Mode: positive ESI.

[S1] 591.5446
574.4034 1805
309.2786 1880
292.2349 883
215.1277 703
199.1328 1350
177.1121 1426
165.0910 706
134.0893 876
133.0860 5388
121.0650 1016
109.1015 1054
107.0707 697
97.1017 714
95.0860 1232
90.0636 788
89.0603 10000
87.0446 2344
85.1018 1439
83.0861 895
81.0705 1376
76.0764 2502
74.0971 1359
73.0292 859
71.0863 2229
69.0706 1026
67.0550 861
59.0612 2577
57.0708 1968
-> Small ions: 109.1015 C8H13+, 107.0707 C4H11O3+, 97.1017 C7H13+, 95.0860 C7H11+, 89.0603 C4H9O2+, 87.0446 C4H7O2+, 85.1018 C6H13+, 83.0861 C6H11+, 81.0705 C6H9+, 76.0764 C3H10NO+, 74.0971 C4H12N+, 73.0292 C3H5O2+, 71.0863 C5H11+, 69.0706 C5H9+, 67.0550 C5H7+, 59.0612 C2H7N2+, 57.0708 C4H9+. CE 25.

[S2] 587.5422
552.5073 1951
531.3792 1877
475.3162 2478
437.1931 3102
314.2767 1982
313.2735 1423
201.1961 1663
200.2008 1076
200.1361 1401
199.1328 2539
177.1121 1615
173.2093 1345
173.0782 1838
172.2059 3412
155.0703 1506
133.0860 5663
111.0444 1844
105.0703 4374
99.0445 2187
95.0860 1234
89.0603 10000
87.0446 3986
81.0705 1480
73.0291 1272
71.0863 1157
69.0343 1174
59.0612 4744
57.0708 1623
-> Neutral losses: H2O + NH3 to 552.5073. Small ions: 111.0444 C6H7O2+, 105.0703 C8H9+, 99.0445 C5H7O2+, 95.0860 C7H11+, 89.0603 C4H9O2+, 87.0446 C4H7O2+, 81.0705 C6H9+, 73.0291 C3H5O2+, 71.0863 C5H11+, 69.0343 C4H5O+, 59.0612 C2H7N2+. CE 25.

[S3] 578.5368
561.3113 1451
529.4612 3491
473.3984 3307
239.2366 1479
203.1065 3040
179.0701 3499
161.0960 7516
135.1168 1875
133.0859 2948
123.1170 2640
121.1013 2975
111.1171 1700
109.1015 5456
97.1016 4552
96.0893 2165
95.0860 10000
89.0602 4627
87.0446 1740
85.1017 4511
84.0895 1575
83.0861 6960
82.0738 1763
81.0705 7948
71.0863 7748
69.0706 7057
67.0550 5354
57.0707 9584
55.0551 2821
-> Small ions: 109.1015 C8H13+, 97.1016 C7H13+, 95.0860 C7H11+, 89.0602 C4H9O2+, 87.0446 C4H7O2+, 85.1017 C6H13+, 83.0861 C6H11+, 81.0705 C6H9+, 71.0863 C5H11+, 69.0706 C5H9+, 67.0550 C5H7+, 57.0707 C4H9+. CE 25.

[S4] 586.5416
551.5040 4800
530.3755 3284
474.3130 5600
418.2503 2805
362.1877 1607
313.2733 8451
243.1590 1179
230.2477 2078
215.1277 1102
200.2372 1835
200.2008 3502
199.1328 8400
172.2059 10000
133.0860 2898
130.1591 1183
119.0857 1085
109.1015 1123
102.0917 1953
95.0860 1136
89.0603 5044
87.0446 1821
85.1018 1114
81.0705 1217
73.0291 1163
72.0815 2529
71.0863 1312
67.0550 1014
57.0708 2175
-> Ion formula C35H72NO5+; adduct and structure open. CE 25.

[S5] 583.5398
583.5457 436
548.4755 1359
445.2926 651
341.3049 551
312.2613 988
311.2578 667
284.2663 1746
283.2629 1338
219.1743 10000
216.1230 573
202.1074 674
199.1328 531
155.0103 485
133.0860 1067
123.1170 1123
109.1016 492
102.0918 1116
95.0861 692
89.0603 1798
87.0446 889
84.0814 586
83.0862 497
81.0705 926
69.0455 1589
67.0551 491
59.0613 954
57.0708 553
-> Small ions: 102.0918 C5H12NO+, 95.0861 C7H11+, 89.0603 C4H9O2+, 87.0446 C4H7O2+, 84.0814 C5H10N+, 81.0705 C6H9+, 69.0455 C3H5N2+, 59.0613 C2H7N2+. CE 25.

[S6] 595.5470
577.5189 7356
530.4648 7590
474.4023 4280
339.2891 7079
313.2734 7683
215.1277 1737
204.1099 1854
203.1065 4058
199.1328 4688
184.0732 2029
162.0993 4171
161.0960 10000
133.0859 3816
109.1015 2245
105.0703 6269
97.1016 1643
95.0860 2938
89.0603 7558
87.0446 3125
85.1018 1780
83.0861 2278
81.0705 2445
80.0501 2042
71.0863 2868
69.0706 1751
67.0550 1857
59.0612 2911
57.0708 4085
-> Small ions: 109.1015 C8H13+, 105.0703 C8H9+, 97.1016 C7H13+, 95.0860 C7H11+, 89.0603 C4H9O2+, 87.0446 C4H7O2+, 85.1018 C6H13+, 83.0861 C6H11+, 81.0705 C6H9+, 80.0501 C5H6N+, 71.0863 C5H11+, 69.0706 C5H9+, 67.0550 C5H7+, 59.0612 C2H7N2+, 57.0708 C4H9+. CE 25.

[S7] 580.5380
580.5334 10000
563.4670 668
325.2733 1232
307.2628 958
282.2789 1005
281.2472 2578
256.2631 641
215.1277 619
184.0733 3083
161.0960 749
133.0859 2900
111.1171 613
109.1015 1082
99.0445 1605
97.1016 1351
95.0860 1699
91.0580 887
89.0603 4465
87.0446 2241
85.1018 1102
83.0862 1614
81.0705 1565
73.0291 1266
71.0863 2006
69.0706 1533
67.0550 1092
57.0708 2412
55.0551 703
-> Small ions: 111.1171 C8H15+, 109.1015 C8H13+, 99.0445 C5H7O2+, 97.1016 C7H13+, 95.0860 C7H11+, 89.0603 C4H9O2+, 87.0446 C4H7O2+, 85.1018 C6H13+, 83.0862 C6H11+, 81.0705 C6H9+, 73.0291 C3H5O2+, 71.0863 C5H11+, 69.0706 C5H9+, 67.0550 C5H7+, 57.0708 C4H9+. CE 25.

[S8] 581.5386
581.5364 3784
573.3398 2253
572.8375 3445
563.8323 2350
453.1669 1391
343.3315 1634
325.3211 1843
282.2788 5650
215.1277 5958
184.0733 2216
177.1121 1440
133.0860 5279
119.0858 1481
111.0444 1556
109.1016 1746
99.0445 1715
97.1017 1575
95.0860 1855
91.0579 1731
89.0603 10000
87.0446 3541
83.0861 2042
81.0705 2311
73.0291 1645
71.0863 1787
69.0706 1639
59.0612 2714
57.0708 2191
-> Small ions: 111.0444 C6H7O2+, 109.1016 C8H13+, 99.0445 C5H7O2+, 97.1017 C7H13+, 95.0860 C7H11+, 89.0603 C4H9O2+, 87.0446 C4H7O2+, 83.0861 C6H11+, 81.0705 C6H9+, 73.0291 C3H5O2+, 71.0863 C5H11+, 69.0706 C5H9+, 59.0612 C2H7N2+. CE 25.

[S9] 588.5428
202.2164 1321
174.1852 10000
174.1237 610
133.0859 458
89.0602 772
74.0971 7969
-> Small ions: 89.0602 C4H9O2+, 74.0971 C4H12N+. CE 25.

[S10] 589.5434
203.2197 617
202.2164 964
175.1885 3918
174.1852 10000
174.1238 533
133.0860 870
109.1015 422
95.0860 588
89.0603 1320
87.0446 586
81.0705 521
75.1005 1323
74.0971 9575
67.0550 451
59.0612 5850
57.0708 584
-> Small ions: 95.0860 C7H11+, 89.0603 C4H9O2+, 87.0446 C4H7O2+, 81.0705 C6H9+, 74.0971 C4H12N+, 59.0612 C2H7N2+. CE 25.

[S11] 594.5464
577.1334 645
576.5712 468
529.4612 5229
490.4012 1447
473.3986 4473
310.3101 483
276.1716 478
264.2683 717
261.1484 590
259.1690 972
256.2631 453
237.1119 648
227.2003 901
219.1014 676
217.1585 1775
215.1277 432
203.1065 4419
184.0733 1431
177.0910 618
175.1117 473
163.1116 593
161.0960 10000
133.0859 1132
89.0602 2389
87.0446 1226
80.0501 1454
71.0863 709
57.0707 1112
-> Best ion formula, uncertain: C37H72NO4+. Another ion of the same compound would help confirm this. CE 25.

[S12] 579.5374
530.4647 4126
474.4020 2827
203.1065 2063
179.0702 2531
167.0554 2204
162.0993 2533
161.0960 5880
135.1168 1876 <C10H15+>
133.0860 4593
123.1170 2266
121.1014 2163 <C9H13+>
111.1171 1692 <C8H15+>
109.1015 5395 <C8H13+>
105.0702 2613 <C8H9+>
97.1017 4276 <C7H13+>
96.0894 1872
95.0860 7981 <C7H11+>
91.0579 2667
89.0602 8438
87.0447 2652 <C4H7O2+>
85.1018 4363 <C6H13+>
83.0861 5822 <C6H11+>
81.0705 7356 <C6H9+>
71.0863 7932 <C5H11+>
69.0706 5740 <C5H9+>
67.0550 4893 <C5H7+>
57.0707 10000 <C4H9+>
55.0551 2488 <C4H7+>
-> Best ion formula, uncertain: C37H71O4+. This scan alone may not settle the call. CE 25.

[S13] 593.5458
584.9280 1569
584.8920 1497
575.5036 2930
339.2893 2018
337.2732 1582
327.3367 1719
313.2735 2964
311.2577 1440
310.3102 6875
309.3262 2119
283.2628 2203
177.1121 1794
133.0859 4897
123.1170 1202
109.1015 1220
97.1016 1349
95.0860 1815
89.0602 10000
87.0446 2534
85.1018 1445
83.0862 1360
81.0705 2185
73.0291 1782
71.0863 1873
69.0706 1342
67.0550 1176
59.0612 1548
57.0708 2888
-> Small ions: 109.1015 C8H13+, 97.1016 C7H13+, 95.0860 C7H11+, 89.0602 C4H9O2+, 87.0446 C4H7O2+, 85.1018 C6H13+, 83.0862 C6H11+, 81.0705 C6H9+, 73.0291 C3H5O2+, 71.0863 C5H11+, 69.0706 C5H9+, 67.0550 C5H7+, 59.0612 C2H7N2+, 57.0708 C4H9+. CE 25.

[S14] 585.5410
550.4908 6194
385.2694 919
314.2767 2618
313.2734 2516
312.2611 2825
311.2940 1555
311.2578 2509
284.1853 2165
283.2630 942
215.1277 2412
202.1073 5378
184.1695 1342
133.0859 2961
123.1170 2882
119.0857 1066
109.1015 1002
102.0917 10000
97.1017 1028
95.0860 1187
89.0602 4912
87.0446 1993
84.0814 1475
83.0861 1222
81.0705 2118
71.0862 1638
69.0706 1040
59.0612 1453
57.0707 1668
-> Small ions: 109.1015 C8H13+, 102.0917 C5H12NO+, 97.1017 C7H13+, 95.0860 C7H11+, 89.0602 C4H9O2+, 87.0446 C4H7O2+, 84.0814 C5H10N+, 83.0861 C6H11+, 81.0705 C6H9+, 71.0862 C5H11+, 69.0706 C5H9+, 59.0612 C2H7N2+, 57.0707 C4H9+. CE 25.

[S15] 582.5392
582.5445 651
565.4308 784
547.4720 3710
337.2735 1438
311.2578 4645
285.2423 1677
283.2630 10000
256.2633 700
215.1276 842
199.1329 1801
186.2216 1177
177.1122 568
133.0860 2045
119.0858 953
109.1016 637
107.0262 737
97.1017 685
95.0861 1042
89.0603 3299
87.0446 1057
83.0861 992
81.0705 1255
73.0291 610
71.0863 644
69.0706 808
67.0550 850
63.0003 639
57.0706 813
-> Small ions: 109.1016 C8H13+, 97.1017 C7H13+, 95.0861 C7H11+, 89.0603 C4H9O2+, 87.0446 C4H7O2+, 83.0861 C6H11+, 81.0705 C6H9+, 73.0291 C3H5O2+, 71.0863 C5H11+, 69.0706 C5H9+, 67.0550 C5H7+, 57.0706 C4H9+. CE 25.

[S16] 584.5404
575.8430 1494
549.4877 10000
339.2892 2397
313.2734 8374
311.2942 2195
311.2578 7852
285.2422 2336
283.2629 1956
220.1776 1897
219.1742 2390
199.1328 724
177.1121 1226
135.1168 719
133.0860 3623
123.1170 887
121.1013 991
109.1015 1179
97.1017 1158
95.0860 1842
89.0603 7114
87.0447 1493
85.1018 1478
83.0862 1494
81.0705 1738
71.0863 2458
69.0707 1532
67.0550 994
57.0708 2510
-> Small ions: 109.1015 C8H13+, 97.1017 C7H13+, 95.0860 C7H11+, 89.0603 C4H9O2+, 87.0447 C4H7O2+, 85.1018 C6H13+, 83.0862 C6H11+, 81.0705 C6H9+, 71.0863 C5H11+, 69.0707 C5H9+, 67.0550 C5H7+. CE 25.

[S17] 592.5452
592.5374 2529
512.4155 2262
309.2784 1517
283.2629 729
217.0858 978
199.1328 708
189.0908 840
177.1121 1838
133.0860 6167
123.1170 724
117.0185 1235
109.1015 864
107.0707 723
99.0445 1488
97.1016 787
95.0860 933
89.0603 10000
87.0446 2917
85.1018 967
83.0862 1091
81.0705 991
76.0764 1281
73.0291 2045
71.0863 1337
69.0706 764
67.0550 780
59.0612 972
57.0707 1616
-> Small ions: 109.1015 C8H13+, 107.0707 C4H11O3+, 99.0445 C5H7O2+, 97.1016 C7H13+, 95.0860 C7H11+, 89.0603 C4H9O2+, 87.0446 C4H7O2+, 85.1018 C6H13+, 83.0862 C6H11+, 81.0705 C6H9+, 76.0764 C3H10NO+, 73.0291 C3H5O2+, 71.0863 C5H11+, 69.0706 C5H9+, 67.0550 C5H7+, 59.0612 C2H7N2+, 57.0707 C4H9+. CE 25.

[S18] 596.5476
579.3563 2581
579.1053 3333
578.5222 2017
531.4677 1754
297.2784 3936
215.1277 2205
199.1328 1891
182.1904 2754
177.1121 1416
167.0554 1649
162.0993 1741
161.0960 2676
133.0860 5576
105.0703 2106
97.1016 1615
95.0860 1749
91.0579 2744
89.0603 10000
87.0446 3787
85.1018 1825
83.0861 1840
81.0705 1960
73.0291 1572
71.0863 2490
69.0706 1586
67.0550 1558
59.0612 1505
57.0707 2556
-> Small ions: 105.0703 C8H9+, 97.1016 C7H13+, 95.0860 C7H11+, 89.0603 C4H9O2+, 87.0446 C4H7O2+, 85.1018 C6H13+, 83.0861 C6H11+, 81.0705 C6H9+, 73.0291 C3H5O2+, 71.0863 C5H11+, 69.0706 C5H9+, 67.0550 C5H7+, 59.0612 C2H7N2+, 57.0707 C4H9+. CE 25.

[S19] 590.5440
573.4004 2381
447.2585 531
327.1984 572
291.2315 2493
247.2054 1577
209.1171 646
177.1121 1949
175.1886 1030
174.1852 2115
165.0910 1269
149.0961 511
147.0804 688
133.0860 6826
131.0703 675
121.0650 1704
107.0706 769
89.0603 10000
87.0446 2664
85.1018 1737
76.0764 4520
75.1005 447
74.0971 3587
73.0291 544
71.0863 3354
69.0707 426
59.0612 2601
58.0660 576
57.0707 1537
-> Small ions: 107.0706 C4H11O3+, 89.0603 C4H9O2+, 87.0446 C4H7O2+, 85.1018 C6H13+, 76.0764 C3H10NO+, 74.0971 C4H12N+, 73.0291 C3H5O2+, 71.0863 C5H11+, 59.0612 C2H7N2+, 58.0660 C3H8N+, 57.0707 C4H9+. CE 25.

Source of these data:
Organism: Mus musculus
Instrument: Thermo Q Exactive Plus Orbitrap
This injection: time: 12 weeks; material: liver; treatment: vehicle (PBS); condition: PBS; sample source: Liver; chromatography: None (Direct infusion)
Study: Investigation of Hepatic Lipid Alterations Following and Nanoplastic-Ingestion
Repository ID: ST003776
